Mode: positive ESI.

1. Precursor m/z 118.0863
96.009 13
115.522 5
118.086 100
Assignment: Tentative composition C5H12NO2+. A better scan would help confirm this. Retention time: 5.2 min.

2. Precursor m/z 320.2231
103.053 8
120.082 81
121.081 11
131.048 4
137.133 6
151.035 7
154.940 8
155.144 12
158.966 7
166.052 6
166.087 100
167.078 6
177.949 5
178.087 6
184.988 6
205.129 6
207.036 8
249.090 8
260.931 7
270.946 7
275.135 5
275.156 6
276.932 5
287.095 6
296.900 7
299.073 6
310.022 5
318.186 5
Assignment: Tentatively Phe-C10:0, CCCCCCCCCC(=O)NC(Cc1ccccc1)C(=O)O or a related isomer (C19H29NO3, [M+H]+). A better scan would help confirm this. (p = 0.53). Retention time: 4.5 min.
Peaks: 103.053 = C8H7+; 131.048 = C9H7O+; 137.133 = C10H17+; 155.144 = C10H19O+; 166.087 = C9H12NO2+; 178.087 = C10H12NO2+
Possible structures for C19H29NO3 [M+H]+ (probability): Phe-C10:0, CCCCCCCCCC(=O)NC(Cc1ccccc1)C(=O)O (0.13); something else (0.87)

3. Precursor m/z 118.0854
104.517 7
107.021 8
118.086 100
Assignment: Tentative composition C5H12NO2+. A better scan would help confirm this. Retention time: 4.3 min.

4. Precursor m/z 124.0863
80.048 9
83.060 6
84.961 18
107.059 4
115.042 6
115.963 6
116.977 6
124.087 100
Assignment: Composition C6H10N3+; not identified further. A better scan would help confirm this. Retention time: 6.5 min.

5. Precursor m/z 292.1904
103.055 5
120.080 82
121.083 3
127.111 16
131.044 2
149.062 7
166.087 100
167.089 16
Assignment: [M+H]+ of C17H25NO3; best candidate, uncertain: Phe-C8:0, CCCCCCCC(=O)NC(Cc1ccccc1)C(=O)O. (p = 0.70). Retention time: 3.8 min.
Peaks: 120.080 = C8H10N+; 127.111 = C8H15O+; 166.087 = C9H12NO2+
Possible structures for C17H25NO3 [M+H]+ (probability): Phe-C8:0, CCCCCCCC(=O)NC(Cc1ccccc1)C(=O)O (0.70); something else (0.30)

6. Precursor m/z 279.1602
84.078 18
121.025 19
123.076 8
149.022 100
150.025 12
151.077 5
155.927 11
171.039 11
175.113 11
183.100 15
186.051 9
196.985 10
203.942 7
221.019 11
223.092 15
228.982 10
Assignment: Likely formula C16H22O4 ([M+H]+, ion C16H23O4+). Retention time: 5.0 min.

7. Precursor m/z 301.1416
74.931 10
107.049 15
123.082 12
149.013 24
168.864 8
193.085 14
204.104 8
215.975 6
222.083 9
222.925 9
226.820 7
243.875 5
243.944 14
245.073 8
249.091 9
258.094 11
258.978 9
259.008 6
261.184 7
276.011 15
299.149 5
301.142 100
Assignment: Tentative composition C16H22NaO4+. A better scan would help confirm this. Retention time: 5.0 min.

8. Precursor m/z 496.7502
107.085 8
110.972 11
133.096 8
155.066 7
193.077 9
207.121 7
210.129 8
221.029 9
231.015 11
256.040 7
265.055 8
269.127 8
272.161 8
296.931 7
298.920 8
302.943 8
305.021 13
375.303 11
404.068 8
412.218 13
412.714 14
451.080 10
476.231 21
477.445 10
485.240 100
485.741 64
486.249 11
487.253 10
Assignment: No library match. No confident formula. By mass alone: 133.096 C5H13N2O2+, 107.085 C8H11+. Retention time: 3.6 min.

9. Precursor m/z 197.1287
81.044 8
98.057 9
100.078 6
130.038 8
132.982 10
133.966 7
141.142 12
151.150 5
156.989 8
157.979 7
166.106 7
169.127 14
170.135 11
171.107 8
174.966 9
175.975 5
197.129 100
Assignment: Tentative composition C10H17N2O2+. A better scan would help confirm this. Retention time: 5.0 min.

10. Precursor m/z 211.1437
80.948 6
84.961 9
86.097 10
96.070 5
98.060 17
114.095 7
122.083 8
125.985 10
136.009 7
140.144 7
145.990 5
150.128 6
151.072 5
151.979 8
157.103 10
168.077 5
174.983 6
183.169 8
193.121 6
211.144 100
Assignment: Likely formula C11H18N2O2 ([M+H]+, ion C11H19N2O2+). Retention time: 4.8 min.

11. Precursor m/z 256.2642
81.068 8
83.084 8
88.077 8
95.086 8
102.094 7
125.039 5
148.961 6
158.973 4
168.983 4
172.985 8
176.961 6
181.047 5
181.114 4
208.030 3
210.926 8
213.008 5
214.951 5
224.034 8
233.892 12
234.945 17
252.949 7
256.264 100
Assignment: Tentative composition C16H34NO+. A better scan would help confirm this. Retention time: 6.1 min.

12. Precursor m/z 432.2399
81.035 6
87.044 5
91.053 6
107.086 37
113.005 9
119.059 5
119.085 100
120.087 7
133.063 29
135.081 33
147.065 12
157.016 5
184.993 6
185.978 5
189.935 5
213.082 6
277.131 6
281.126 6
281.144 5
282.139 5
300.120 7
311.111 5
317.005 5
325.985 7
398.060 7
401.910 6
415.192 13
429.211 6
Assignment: Tentative composition C24H34NO6+. (p = 0.80). Retention time: 3.9 min.
Peaks: 87.044 = C4H7O2+; 91.053 = C7H7+; 107.086 = C8H11+; 119.085 = C9H11+; 135.081 = C9H11O+; 147.065 = C6H11O4+; 300.120 = C17H18NO4+

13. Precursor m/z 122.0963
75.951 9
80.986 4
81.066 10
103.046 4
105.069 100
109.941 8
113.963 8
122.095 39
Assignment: Composition C8H12N+; not identified further. A better scan would help confirm this. (p = 0.97). Retention time: 4.5 min.
Peaks: 105.069 = C8H9+ (NH3 lost); 122.095 = precursor

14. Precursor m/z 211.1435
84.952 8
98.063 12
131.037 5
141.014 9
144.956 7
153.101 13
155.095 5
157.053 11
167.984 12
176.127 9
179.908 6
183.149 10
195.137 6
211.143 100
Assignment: Likely formula C11H18N2O2 ([M+H]+, ion C11H19N2O2+). Retention time: 5.9 min.

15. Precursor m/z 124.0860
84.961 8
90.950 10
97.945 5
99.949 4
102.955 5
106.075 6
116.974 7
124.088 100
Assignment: Tentative composition C6H10N3+. A better scan would help confirm this. Retention time: 5.9 min.

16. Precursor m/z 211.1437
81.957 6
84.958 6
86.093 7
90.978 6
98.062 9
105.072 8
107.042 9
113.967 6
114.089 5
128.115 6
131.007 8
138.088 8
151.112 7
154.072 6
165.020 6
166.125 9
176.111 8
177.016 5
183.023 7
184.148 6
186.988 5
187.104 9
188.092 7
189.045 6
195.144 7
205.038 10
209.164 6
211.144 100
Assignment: Tentative composition C11H19N2O2+. Retention time: 3.8 min.

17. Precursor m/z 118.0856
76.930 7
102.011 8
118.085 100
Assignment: Tentative composition C5H12NO2+. A better scan would help confirm this. Retention time: 3.8 min.

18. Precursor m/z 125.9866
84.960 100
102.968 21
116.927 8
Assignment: Reads as calcium adduct ion (CaC3H4NO2+). A better scan would help confirm this. (p = 0.72). Retention time: 4.8 min.

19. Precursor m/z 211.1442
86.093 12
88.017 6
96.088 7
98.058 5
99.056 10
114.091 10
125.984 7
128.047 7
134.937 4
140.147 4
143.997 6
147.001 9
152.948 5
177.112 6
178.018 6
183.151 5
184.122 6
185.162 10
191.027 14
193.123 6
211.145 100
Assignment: Tentative composition C11H19N2O2+. Retention time: 4.3 min.

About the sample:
Organism listed for the study: Homo sapiens
Instrument: maXis
Extract: SPE, 100% methanol elution
Setting: anaerobic
Material: culture supernatant
Strain: Parabacteroides sp. D13
Method: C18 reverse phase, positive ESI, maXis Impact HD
Medium: tryptic soy broth
Data set: HMP cultures full set
Accession: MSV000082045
